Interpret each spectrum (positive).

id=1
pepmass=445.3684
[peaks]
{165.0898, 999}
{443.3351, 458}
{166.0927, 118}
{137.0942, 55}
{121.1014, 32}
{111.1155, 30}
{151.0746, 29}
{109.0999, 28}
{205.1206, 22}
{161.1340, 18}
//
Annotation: C29H49O3+; most likely C29H48O3 as [M+H]+. No structure assigned. Likely class: Prenol lipids. Estimated probability 0.84. Retention time: 8.0 min.
Assigned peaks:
- 137.0942: C9H13O+
- 165.0898: C10H13O2+
Chance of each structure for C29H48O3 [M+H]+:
- Cc1c(C)c2c(c(C)c1O)CCC(C)(CCCC(C)CCCC(C)CCCC(C)C=O)O2 (in silico): 8%
- Cc1c(C)c2c(c(C)c1O)CC(=O)C(C)(CCCC(C)CCCC(C)CCCC(C)C)O2: 4%
- Cc1c(C)c2c(c(C)c1O)CCC(C)(CCCC(C)CCCC(C)CCCC1(C)CO1)O2 (in silico): 4%
- other: 84%

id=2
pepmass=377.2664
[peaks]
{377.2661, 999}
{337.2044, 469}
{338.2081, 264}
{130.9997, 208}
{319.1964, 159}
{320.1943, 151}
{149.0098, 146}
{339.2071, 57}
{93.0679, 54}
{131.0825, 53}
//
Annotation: Ion formula C21H38NaO4+; adduct and structure open. This ion alone may not settle the call. Some main peaks are unassigned, so the spectrum may be mixed. Retention time: 8.2 min.

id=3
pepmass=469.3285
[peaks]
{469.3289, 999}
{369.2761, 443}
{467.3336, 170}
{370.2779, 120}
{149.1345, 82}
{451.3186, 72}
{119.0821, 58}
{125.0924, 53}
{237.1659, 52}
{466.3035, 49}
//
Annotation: No formula scored well. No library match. Retention time: 8.3 min.

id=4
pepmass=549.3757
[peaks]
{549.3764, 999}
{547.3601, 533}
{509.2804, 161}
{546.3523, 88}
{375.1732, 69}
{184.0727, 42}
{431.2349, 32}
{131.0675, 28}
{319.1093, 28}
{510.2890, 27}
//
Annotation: Tentative composition C30H54NaO7+. This ion alone may not settle the call. Retention time: 8.3 min.

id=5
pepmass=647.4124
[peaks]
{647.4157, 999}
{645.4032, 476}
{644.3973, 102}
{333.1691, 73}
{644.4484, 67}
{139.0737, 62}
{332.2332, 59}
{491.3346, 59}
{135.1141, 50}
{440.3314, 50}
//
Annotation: No formula scored well. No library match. Retention time: 8.3 min.

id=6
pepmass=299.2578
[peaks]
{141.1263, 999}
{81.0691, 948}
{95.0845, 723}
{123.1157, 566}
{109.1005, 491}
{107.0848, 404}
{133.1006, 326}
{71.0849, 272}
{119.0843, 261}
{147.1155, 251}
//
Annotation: [M+H]+ of C18H34O3; best candidate, uncertain: 10-Oxooctadecanoic acid, CCCCCCCCC(=O)CCCCCCCCC(=O)O. Likely class: Fatty Acyls. Estimated probability 0.65. Retention time: 7.9 min.
Assigned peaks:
- 71.0849: C5H11+
- 81.0691: C6H9+
- 95.0845: C7H11+
- 107.0848: C8H11+
- 109.1005: C8H13+
- 119.0843: C9H11+
- 123.1157: C9H15+
- 133.1006: C10H13+
- 141.1263: C9H17O+
- 147.1155: C11H15+
Chance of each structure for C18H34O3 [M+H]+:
- 10-Oxooctadecanoic acid, CCCCCCCCC(=O)CCCCCCCCC(=O)O: 65%
- other: 35%

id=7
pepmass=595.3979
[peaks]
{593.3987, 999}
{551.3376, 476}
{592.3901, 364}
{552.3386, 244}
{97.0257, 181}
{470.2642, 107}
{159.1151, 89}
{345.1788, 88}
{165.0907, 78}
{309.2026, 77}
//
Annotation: No formula scored well. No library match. Retention time: 8.2 min.

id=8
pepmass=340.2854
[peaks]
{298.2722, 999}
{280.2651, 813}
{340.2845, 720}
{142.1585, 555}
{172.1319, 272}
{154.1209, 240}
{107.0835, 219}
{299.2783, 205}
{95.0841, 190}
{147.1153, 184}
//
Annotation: Tentative composition C20H38NO3+. Estimated probability 0.68. Retention time: 8.0 min.
Assigned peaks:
- 95.0841: C7H11+
- 107.0835: C8H11+
- 142.1585: C9H20N+
- 147.1153: C11H15+
- 154.1209: C9H16NO+
- 172.1319: C9H18NO2+
- 298.2722: C18H36NO2+
- 340.2845: C20H38NO3+ precursor

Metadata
Species: Homo sapiens
Instrument: maXis
Study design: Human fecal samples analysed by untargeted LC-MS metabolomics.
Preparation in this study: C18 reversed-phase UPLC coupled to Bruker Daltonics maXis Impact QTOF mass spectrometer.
Material: feces
Method: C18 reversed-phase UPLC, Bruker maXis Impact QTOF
Project: ONR - Human- QTOF
